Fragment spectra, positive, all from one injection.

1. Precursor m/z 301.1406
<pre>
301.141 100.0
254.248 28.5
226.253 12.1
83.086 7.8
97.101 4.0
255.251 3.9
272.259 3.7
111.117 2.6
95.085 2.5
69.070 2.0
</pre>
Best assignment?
Best ion formula, uncertain: C16H22NaO4+. This scan alone may not settle the call. Elutes at 794 s.

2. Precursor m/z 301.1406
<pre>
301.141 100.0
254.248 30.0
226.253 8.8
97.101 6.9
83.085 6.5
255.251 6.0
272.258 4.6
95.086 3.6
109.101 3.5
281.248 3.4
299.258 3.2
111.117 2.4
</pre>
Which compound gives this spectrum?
Best ion formula, uncertain: C16H22NaO4+. This scan alone may not settle the call. Elutes at 797 s.

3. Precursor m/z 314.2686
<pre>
226.253 100.0 C15H32N+ loss of C3H4O3
268.263 28.7 C17H34NO+ loss of CH2O2
272.258 20.8 C16H34NO2+ loss of C2H2O
227.257 15.6
314.268 5.3 C18H36NO3+ (precursor)
269.269 5.0
83.086 3.0
273.262 2.8
97.100 2.6
312.289 1.9
296.261 1.8
69.071 1.7
266.284 1.5
</pre>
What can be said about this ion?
Tentatively 2-acetamidohexadecanoic acid, CCCCCCCCCCCCCCC(NC(C)=O)C(=O)O or a related isomer (C18H35NO3, [M+H]+). Class: Carboxylic acids and derivatives. Elutes at 797 s.
Candidates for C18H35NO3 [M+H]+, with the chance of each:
2-acetamidohexadecanoic acid, CCCCCCCCCCCCCCC(NC(C)=O)C(=O)O 0.68
2-acetamido-4-hexyldecanoic acid, CCCCCCC(CCCCCC)CC(NC(C)=O)C(=O)O 0.04
other 0.28

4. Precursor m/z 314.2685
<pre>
226.253 100.0 C15H32N+ loss of C3H4O3
268.263 24.1 C17H34NO+ loss of CH2O2
272.259 17.4 C16H34NO2+ loss of C2H2O
227.256 15.8
83.085 4.3 C6H11+
269.268 4.1
314.269 3.5 C18H36NO3+ (precursor)
273.262 3.4
97.101 3.0
69.070 1.6
111.116 1.0
</pre>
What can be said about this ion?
Tentatively 2-acetamidohexadecanoic acid, CCCCCCCCCCCCCCC(NC(C)=O)C(=O)O or a related isomer (C18H35NO3, [M+H]+). Elutes at 798 s.
Candidates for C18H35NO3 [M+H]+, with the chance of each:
2-acetamidohexadecanoic acid, CCCCCCCCCCCCCCC(NC(C)=O)C(=O)O 0.68
2-acetamido-4-hexyldecanoic acid, CCCCCCC(CCCCCC)CC(NC(C)=O)C(=O)O 0.04
other 0.28

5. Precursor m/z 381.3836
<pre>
381.383 100.0 C24H49N2O+ (precursor)
86.096 72.5 C5H12N+
114.092 10.4 C6H12NO+
131.118 5.1 C6H15N2O+
</pre>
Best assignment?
Best ion formula, uncertain: C24H49N2O+. Elutes at 799 s.

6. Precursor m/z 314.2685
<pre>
226.253 100.0 C15H32N+ loss of C3H4O3
268.263 23.1 C17H34NO+ loss of CH2O2
272.258 17.5 C16H34NO2+ loss of C2H2O
227.256 16.5
83.085 4.4 C6H11+
269.267 4.0
97.101 3.1
314.269 2.9 C18H36NO3+ (precursor)
312.290 2.7
273.261 2.7
69.070 1.3
</pre>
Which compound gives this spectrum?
Tentatively 2-acetamidohexadecanoic acid, CCCCCCCCCCCCCCC(NC(C)=O)C(=O)O or a related isomer (C18H35NO3, [M+H]+). Elutes at 800 s.
Candidates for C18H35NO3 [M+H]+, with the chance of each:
2-acetamidohexadecanoic acid, CCCCCCCCCCCCCCC(NC(C)=O)C(=O)O 0.68
2-acetamido-4-hexyldecanoic acid, CCCCCCC(CCCCCC)CC(NC(C)=O)C(=O)O 0.04
other 0.28

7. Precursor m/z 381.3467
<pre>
114.091 100.0 C6H12NO+
381.347 88.9 C23H45N2O2+ (precursor)
131.118 71.6 C6H15N2O+
72.081 16.3 C4H10N+
322.310 7.6 C21H40NO+ loss of C2H5NO
86.096 6.7 C5H12N+
115.094 6.4
132.120 4.5
339.336 4.4 C21H43N2O+ loss of C2H2O
113.107 2.8
72.044 2.3
95.085 2.1
83.086 1.8
323.314 1.7
121.101 1.7
93.070 1.6
81.069 1.5
69.070 1.4
</pre>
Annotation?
Best ion formula, uncertain: C23H45N2O2+. Elutes at 804 s.

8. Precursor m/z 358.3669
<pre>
358.368 100.0 C22H48NO2+ (precursor)
120.065 12.6
106.087 12.6
340.357 7.7 C22H46NO+ loss of H2O
88.075 6.2
102.056 5.1
</pre>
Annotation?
Ion formula C22H48NO2+; adduct and structure open. Elutes at 807 s.

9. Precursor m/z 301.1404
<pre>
301.141 100.0 C13H21N2O6+ (precursor)
80.049 14.3 C5H6N+
97.101 6.7 C7H13+
81.070 5.5 C6H9+
95.085 4.4 C7H11+
263.235 4.1
281.248 3.8
109.102 3.6 C8H13+
83.086 3.1 C6H11+
</pre>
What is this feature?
Best ion formula, uncertain: C13H21N2O6+. The call may need more than this one scan. Elutes at 809 s.

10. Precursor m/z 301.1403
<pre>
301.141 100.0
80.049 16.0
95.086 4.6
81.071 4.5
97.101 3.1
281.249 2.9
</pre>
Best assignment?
Small ions: 97.101 C7H13+, 95.086 C7H11+, 81.071 C6H9+, 80.049 C5H6N+. Ranked ion formulas (unconfirmed): C14H25N2OS2+ 0.20. Elutes at 811 s.

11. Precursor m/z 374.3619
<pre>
374.363 100.0 C22H48NO3+ (precursor)
326.342 30.1 C21H44NO+ loss of CH4O2
88.076 18.2 C4H10NO+
327.347 7.3
118.086 6.0 C5H12NO2+
74.060 3.6 C3H8NO+
122.082 3.2 C4H12NO3+
356.353 1.4 C22H46NO2+ loss of H2O
312.324 1.2
85.101 0.9
</pre>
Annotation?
Tentatively N,N-bis(2-hydroxyethyl)octadecan-1-amine oxide, CCCCCCCCCCCCCCCCCC[N+]([O-])(CCO)CCO or a related isomer (C22H47NO3, [M+H]+). Elutes at 811 s.
Candidates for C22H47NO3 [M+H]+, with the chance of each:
N,N-bis(2-hydroxyethyl)octadecan-1-amine oxide, CCCCCCCCCCCCCCCCCC[N+]([O-])(CCO)CCO 0.57
other 0.43

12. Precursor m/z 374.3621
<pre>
374.362 100.0 C22H48NO3+ (precursor)
326.342 43.0 C21H44NO+ loss of CH4O2
88.076 32.8 C4H10NO+
327.346 10.8
118.086 9.8 C5H12NO2+
122.081 5.6 C4H12NO3+
74.060 5.2 C3H8NO+
356.352 2.2 C22H46NO2+ loss of H2O
85.101 1.4
89.079 1.4
86.060 1.3
71.086 1.2
104.071 1.1
312.327 1.0
357.355 0.9
328.348 0.7
119.089 0.6
294.315 0.5
</pre>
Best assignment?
Tentatively N,N-bis(2-hydroxyethyl)octadecan-1-amine oxide, CCCCCCCCCCCCCCCCCC[N+]([O-])(CCO)CCO or a related isomer (C22H47NO3, [M+H]+). Class: Organonitrogen compounds. Elutes at 812 s.
Candidates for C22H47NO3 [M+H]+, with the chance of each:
N,N-bis(2-hydroxyethyl)octadecan-1-amine oxide, CCCCCCCCCCCCCCCCCC[N+]([O-])(CCO)CCO 0.57
other 0.43

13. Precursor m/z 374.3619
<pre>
374.362 100.0 C22H48NO3+ (precursor)
326.341 45.5 C21H44NO+ loss of CH4O2
88.075 30.7 C4H10NO+
327.345 10.3
118.086 9.5 C5H12NO2+
122.081 5.4 C4H12NO3+
74.060 5.1 C3H8NO+
356.352 2.3 C22H46NO2+ loss of H2O
89.079 1.4
328.348 1.1
85.101 1.1
312.325 1.1
86.059 0.9
71.085 0.8
104.070 0.8
357.355 0.5
294.317 0.5
</pre>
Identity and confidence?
Tentatively N,N-bis(2-hydroxyethyl)octadecan-1-amine oxide, CCCCCCCCCCCCCCCCCC[N+]([O-])(CCO)CCO or a related isomer (C22H47NO3, [M+H]+). Elutes at 814 s.
Candidates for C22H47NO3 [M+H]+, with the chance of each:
N,N-bis(2-hydroxyethyl)octadecan-1-amine oxide, CCCCCCCCCCCCCCCCCC[N+]([O-])(CCO)CCO 0.58
other 0.42

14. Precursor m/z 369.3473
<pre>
114.091 100.0 C6H12NO+
369.347 98.0 C22H45N2O2+ (precursor)
131.118 67.4 C6H15N2O+
72.081 19.5 C4H10N+
310.310 9.2 C20H40NO+ loss of C2H5NO
132.120 5.1
115.094 4.1
</pre>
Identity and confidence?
Tentatively CCCCCCCCCCCCCCCC(=O)NCCCCNC(C)=O or a related isomer (C22H44N2O2, [M+H]+). This structure is predicted, not taken from a compound database. Elutes at 818 s.
Candidates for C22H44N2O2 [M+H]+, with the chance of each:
CCCCCCCCCCCCCCCC(=O)NCCCCNC(C)=O (in silico) 0.79
other 0.21

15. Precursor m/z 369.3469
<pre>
114.091 100.0 C6H12NO+
369.347 65.5 C22H45N2O2+ (precursor)
131.118 48.7 C6H15N2O+
72.081 18.9 C4H10N+
310.310 7.4 C20H40NO+ loss of C2H5NO
115.095 7.2
132.121 3.8
72.045 3.3
95.086 2.6
113.107 2.2
109.101 1.6
85.101 1.6
327.336 1.4
311.314 1.3
</pre>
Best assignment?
Tentatively CCCCCCCCCCCCCCCC(=O)NCCCCNC(C)=O or a related isomer (C22H44N2O2, [M+H]+). This structure is predicted, not taken from a compound database. Elutes at 819 s.
Candidates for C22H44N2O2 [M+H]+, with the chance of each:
CCCCCCCCCCCCCCCC(=O)NCCCCNC(C)=O (in silico) 0.79
other 0.21

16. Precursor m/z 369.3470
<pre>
114.091 100.0 C6H12NO+
369.348 68.3 C22H45N2O2+ (precursor)
131.118 52.0 C6H15N2O+
72.081 17.5 C4H10N+
115.095 7.3
310.310 7.0 C20H40NO+ loss of C2H5NO
132.121 3.8
113.108 2.4
311.314 2.4
72.045 2.3
95.086 2.0
327.336 1.9
81.070 1.6
109.101 1.4
85.101 1.3
</pre>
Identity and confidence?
Tentatively CCCCCCCCCCCCCCCC(=O)NCCCCNC(C)=O or a related isomer (C22H44N2O2, [M+H]+). This structure is predicted, not taken from a compound database. Class: Carboximidic acids and derivatives. Elutes at 821 s.
Candidates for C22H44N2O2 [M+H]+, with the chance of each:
CCCCCCCCCCCCCCCC(=O)NCCCCNC(C)=O (in silico) 0.79
other 0.21

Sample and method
Organism: Burkholderia
Mass spectrometer: impact
Extract: ethyl acetate
Medium: LB
Time: 48 h
Strain: Burkholderia cenocepacia K56-2
Study: Burkholderia trimethoprim LB
Keywords: Burkholderia, Trimethoprim
